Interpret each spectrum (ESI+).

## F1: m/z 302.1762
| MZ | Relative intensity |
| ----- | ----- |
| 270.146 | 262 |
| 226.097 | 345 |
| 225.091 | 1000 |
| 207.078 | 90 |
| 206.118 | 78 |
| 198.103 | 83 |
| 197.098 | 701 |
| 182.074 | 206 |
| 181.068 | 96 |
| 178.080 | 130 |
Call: Ion formula probably C18H24NO3+. A better scan would help confirm this. Eluted at 204 s.

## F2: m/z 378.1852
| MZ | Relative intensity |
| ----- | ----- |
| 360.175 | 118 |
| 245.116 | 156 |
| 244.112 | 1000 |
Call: Likely formula C27H23NO ([M+H]+, ion C27H24NO+). Estimated probability 0.74. Eluted at 308 s.
Assigned peaks: 244.112 C18H14N+ | 360.175 C27H22N+ loss of H2O

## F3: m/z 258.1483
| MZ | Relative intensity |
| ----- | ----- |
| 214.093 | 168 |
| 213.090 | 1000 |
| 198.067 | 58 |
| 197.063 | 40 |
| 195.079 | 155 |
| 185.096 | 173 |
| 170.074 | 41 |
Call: Tentative formulas, best first: C16H20NO2+ (score 0.75, explains 40%). The first would be C16H19NO2 as [M+H]+. Under C16H20NO2+: main product ions: 213.090 C14H13O2+, 185.096 C13H13O+. Neutral losses: C2H7N to 213.090. Eluted at 179 s.

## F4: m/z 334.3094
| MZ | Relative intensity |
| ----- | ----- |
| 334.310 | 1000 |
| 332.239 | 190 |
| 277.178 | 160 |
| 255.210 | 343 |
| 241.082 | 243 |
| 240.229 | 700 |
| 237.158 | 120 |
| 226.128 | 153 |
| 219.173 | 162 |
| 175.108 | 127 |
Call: Ion formula probably C22H40NO+. Some main peaks are unassigned, so the spectrum may be mixed. Eluted at 324 s.

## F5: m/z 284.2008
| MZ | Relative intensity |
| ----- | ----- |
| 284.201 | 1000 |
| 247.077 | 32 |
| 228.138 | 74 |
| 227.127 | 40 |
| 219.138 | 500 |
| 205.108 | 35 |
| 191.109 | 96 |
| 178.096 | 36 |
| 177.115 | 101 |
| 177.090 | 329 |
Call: Ion formula probably C19H26NO+. Eluted at 309 s.

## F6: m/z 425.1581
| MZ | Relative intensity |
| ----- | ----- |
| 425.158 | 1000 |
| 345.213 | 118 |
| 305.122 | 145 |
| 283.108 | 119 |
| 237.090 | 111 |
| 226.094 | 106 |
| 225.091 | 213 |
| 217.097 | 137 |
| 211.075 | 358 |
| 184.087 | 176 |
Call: Ion formula probably C22H26NaO7+. A better scan would help confirm this. Eluted at 312 s.

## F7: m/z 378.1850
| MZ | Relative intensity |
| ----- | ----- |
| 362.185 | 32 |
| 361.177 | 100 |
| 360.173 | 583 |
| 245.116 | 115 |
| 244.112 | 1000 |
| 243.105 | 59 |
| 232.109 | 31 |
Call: Tentative formulas, best first: C19H28N3O3S+ (score 0.10, explains 69%). Eluted at 324 s.

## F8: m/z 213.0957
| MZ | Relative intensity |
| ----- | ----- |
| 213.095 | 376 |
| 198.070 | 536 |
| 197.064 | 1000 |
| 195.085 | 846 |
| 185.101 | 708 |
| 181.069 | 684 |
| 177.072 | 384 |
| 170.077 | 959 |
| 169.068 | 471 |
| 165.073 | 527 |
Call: Neutral losses: H2O to 195.085, CO to 185.101, CH4O to 181.069. Eluted at 223 s.

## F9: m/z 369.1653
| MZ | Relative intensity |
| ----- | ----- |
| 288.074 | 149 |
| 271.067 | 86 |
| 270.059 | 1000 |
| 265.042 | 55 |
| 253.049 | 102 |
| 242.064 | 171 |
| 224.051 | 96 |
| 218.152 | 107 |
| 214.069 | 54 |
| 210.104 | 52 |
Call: Ion formula probably C20H26NaO5+. A better scan would help confirm this. Some main peaks are unassigned, so the spectrum may be mixed. Eluted at 263 s.

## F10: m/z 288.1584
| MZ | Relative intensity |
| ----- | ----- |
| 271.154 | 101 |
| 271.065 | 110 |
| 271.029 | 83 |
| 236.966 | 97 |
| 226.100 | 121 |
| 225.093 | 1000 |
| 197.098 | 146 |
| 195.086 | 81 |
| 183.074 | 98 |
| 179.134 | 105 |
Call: Ion formula probably C17H22NO3+. A better scan would help confirm this. Some main peaks are unassigned, so the spectrum may be mixed. Eluted at 152 s.

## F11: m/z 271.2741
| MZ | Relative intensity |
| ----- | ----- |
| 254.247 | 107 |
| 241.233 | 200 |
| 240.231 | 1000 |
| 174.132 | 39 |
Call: Tentatively N-[3-(methylamino)propyl]dodecanamide, CCCCCCCCCCCC(=O)NCCCNC or a related isomer (C16H34N2O, [M+H]+). A better scan would help confirm this. Estimated probability 0.61. Eluted at 315 s.
Assigned peaks: 240.231 C15H30NO+ loss of CH5N | 254.247 C16H32NO+ loss of NH3
Structure candidates for C16H34N2O [M+H]+, most likely first: N-[3-(methylamino)propyl]dodecanamide, CCCCCCCCCCCC(=O)NCCCNC (0.61) | not listed (0.39)

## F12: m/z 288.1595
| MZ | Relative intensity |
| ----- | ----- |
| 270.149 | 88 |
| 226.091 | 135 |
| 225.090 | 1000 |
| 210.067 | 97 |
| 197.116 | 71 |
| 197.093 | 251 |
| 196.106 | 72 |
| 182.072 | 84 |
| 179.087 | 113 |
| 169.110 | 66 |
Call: The ion is C17H22NO3+. A better scan would help confirm this. Estimated probability 0.93. Eluted at 163 s.
Assigned peaks: 225.090 C15H13O2+ loss of C2H9NO | 270.149 C17H20NO2+ loss of H2O

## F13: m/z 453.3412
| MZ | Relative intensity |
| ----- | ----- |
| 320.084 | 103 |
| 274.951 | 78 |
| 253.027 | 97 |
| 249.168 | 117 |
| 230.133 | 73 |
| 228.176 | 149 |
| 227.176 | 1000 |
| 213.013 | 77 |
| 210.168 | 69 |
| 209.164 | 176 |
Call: Ion formula probably C24H45N4O4+. A better scan would help confirm this. Eluted at 66 s.

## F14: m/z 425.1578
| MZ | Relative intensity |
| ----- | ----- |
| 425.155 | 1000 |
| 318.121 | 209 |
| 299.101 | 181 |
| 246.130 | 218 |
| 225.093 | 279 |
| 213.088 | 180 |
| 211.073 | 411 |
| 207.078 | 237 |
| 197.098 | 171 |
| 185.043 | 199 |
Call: Ion formula probably C22H26NaO7+. A better scan would help confirm this. Eluted at 311 s.

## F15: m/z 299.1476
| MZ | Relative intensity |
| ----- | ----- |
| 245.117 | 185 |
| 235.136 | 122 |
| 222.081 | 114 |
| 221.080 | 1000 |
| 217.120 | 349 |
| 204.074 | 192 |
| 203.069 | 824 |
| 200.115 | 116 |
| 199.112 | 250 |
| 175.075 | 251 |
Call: Likely formula C15H22O6 ([M+H]+, ion C15H23O6+). Eluted at 196 s.

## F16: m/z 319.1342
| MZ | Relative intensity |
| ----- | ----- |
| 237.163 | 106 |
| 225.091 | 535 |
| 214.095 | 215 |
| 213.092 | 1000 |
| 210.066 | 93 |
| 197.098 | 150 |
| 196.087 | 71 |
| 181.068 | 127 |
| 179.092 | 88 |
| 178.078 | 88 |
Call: Ion formula probably C21H19O3+. A better scan would help confirm this. Eluted at 267 s.

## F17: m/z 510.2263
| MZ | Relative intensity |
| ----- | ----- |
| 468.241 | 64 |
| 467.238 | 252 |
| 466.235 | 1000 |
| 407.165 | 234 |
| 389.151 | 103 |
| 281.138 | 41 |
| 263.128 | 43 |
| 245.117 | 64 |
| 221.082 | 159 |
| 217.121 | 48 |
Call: Tentative formulas, best first: C24H36N3O7S+ (score 0.09, explains 79%). Neutral losses: CO2 to 466.235. Eluted at 171 s.

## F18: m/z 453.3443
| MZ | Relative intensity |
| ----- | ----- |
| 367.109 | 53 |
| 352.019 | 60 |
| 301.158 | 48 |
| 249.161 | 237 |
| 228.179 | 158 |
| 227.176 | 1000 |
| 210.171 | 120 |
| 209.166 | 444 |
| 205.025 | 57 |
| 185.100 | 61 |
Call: Ion formula probably C24H45N4O4+. A better scan would help confirm this. Estimated probability 0.69. Eluted at 66 s.
Assigned peaks: 227.176 C12H23N2O2+

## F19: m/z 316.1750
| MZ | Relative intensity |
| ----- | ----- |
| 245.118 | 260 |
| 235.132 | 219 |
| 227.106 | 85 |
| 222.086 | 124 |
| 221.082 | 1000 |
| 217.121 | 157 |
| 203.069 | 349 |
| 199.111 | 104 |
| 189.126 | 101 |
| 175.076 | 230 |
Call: Tentatively Hydroheptilidic-acid, CC(C)C1CCC2(O)COC(=O)C2C1C=C(CO)C(=O)O or a related isomer (C15H22O6, [M+NH4]+). Estimated probability 0.62. Eluted at 199 s.
Assigned peaks: 189.126 C13H17O+ | 199.111 C14H15O+ | 203.069 C12H11O3+ | 217.121 C14H17O2+ loss of CH9NO4 | 221.082 C12H13O4+ loss of C3H13NO2 | 227.106 C15H15O2+ loss of H11NO4 | 235.132 C14H19O3+ loss of CH7NO3 | 245.118 C15H17O3+ loss of H9NO3
Structure candidates for C15H22O6 [M+NH4]+, most likely first: Hydroheptilidic-acid, CC(C)C1CCC2(O)COC(=O)C2C1C=C(CO)C(=O)O (0.30) | CC(C)C1CCC(O)(CO)C2C(=O)OCC(C(=O)O)=CC12 (0.12) | not listed (0.58)

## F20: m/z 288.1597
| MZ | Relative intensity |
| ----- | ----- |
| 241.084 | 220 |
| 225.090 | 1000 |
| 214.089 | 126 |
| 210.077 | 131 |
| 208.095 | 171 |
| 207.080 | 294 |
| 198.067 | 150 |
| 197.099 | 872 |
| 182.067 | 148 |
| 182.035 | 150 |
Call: Ion formula probably C17H22NO3+. Some main peaks are unassigned, so the spectrum may be mixed. Eluted at 186 s.

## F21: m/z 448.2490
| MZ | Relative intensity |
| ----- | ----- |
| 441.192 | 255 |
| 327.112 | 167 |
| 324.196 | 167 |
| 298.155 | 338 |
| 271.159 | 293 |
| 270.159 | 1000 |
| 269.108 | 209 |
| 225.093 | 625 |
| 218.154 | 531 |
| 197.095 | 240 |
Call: Ion formula probably C28H34NO4+. A better scan would help confirm this. Eluted at 287 s.

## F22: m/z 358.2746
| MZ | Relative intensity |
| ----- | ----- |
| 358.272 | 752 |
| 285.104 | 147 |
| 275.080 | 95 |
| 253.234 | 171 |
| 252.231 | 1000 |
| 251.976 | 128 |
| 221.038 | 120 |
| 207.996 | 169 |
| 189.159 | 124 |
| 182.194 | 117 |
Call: Ion formula probably C23H36NO2+. Estimated probability 0.66. Eluted at 295 s.
Assigned peaks: 252.231 C16H30NO+ | 358.272 C23H36NO2+ precursor

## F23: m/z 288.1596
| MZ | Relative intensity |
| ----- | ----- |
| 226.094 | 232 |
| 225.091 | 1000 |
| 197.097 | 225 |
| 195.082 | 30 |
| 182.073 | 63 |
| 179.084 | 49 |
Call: The ion is C17H22NO3+. A better scan would help confirm this. Estimated probability 0.93. Eluted at 167 s.
Assigned peaks: 179.084 C14H11+ | 225.091 C15H13O2+ loss of C2H9NO

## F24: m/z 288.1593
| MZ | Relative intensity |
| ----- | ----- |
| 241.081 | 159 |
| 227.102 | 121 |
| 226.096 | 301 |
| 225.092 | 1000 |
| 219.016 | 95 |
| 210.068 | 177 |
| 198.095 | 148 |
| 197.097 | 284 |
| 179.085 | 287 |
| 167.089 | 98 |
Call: Ion formula probably C17H22NO3+. A better scan would help confirm this. Estimated probability 0.76. Eluted at 185 s.
Assigned peaks: 179.085 C14H11+ | 210.068 C14H10O2+• | 225.092 C15H13O2+ loss of C2H9NO

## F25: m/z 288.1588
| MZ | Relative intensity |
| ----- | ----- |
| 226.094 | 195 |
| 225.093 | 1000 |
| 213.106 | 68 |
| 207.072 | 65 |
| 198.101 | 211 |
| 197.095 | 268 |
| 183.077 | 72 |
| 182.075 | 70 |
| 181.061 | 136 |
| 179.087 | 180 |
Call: The ion is C17H22NO3+. A better scan would help confirm this. Eluted at 164 s.

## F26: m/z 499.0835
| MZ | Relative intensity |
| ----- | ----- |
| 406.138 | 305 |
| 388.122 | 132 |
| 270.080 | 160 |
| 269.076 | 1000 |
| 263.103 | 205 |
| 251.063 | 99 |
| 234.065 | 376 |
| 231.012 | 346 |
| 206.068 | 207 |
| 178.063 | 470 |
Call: Probably not a sample metabolite as such: calcium adduct ion, CaC16H24N2O12Na+. Estimated probability 0.50. Eluted at 186 s.

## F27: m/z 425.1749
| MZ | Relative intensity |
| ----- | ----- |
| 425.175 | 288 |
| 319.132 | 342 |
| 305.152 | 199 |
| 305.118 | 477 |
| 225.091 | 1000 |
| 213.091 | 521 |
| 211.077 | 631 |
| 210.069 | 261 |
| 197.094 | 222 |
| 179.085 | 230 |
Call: Ion formula probably C28H25O4+. Estimated probability 0.81. Eluted at 301 s.
Assigned peaks: 179.085 C14H11+ | 213.091 C14H13O2+ | 225.091 C15H13O2+ | 305.118 C20H17O3+ | 305.152 C21H21O2+ | 319.132 C21H19O3+ | 425.175 C28H25O4+ precursor

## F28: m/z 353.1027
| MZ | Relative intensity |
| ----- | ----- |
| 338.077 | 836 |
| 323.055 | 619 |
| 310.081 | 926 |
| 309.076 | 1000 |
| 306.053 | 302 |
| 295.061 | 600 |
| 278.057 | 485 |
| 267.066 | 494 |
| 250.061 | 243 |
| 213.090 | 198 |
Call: Ion formula probably C20H17O6+. Estimated probability 0.56. Eluted at 280 s.
Assigned peaks: 213.090 C14H13O2+ | 250.061 C16H10O3+• | 267.066 C16H11O4+ loss of C4H6O2 | 278.057 C17H10O4+• | 306.053 C18H10O5+• | 309.076 C18H13O5+ loss of C2H4O | 323.055 C18H11O6+ loss of C2H6 | 338.077 C19H14O6+•

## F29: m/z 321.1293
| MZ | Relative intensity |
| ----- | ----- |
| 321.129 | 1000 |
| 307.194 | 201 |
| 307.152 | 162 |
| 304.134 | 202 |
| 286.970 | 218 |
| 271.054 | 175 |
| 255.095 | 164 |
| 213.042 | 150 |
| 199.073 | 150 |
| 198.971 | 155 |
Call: Ion formula probably C15H22NaO6+. Another ion of the same compound would help confirm this. Some main peaks are unassigned, so the spectrum may be mixed. Eluted at 196 s.

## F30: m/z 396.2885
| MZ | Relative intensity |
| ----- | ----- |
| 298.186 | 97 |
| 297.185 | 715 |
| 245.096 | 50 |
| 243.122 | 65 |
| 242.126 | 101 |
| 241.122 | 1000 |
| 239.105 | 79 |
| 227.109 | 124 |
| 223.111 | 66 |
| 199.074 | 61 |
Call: The ion is C26H38NO2+. A better scan would help confirm this. Estimated probability 0.91. Eluted at 330 s.
Assigned peaks: 199.074 C13H11O2+ | 223.111 C16H15O+ | 239.105 C16H15O2+ | 241.122 C16H17O2+ | 297.185 C20H25O2+ loss of C6H13N

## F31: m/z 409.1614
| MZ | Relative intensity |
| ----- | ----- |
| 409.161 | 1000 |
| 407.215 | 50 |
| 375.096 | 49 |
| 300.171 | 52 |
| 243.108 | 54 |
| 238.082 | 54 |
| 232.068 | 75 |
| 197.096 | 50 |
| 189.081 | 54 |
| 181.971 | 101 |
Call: Ion formula probably C22H26NaO6+. A better scan would help confirm this. Eluted at 317 s.

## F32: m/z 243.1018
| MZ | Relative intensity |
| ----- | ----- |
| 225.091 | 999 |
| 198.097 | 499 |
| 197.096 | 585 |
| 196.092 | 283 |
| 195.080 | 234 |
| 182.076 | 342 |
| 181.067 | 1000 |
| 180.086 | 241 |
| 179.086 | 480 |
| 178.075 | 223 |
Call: Likely formula C15H14O3 ([M+H]+, ion C15H15O3+). Eluted at 200 s.

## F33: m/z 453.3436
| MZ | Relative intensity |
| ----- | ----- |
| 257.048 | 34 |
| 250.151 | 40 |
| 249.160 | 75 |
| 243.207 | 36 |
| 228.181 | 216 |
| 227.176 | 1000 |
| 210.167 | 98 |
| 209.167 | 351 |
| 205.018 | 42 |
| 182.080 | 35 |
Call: Ion formula probably C24H45N4O4+. A better scan would help confirm this. Estimated probability 0.72. Eluted at 81 s.
Assigned peaks: 227.176 C12H23N2O2+ | 249.160 C14H21N2O2+

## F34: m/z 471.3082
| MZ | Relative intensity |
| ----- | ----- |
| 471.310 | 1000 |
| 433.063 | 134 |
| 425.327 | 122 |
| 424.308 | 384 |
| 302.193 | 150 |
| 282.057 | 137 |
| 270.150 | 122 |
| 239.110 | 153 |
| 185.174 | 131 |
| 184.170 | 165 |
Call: Ion formula probably C29H43O5+. A better scan would help confirm this. Some main peaks are unassigned, so the spectrum may be mixed. Eluted at 282 s.

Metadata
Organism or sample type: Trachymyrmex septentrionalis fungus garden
MS platform: maXis
Extract: dichloromethane/methanol
Method: C18 reversed phase, ESI, maXis Q-TOF
Material: fungus garden
Study: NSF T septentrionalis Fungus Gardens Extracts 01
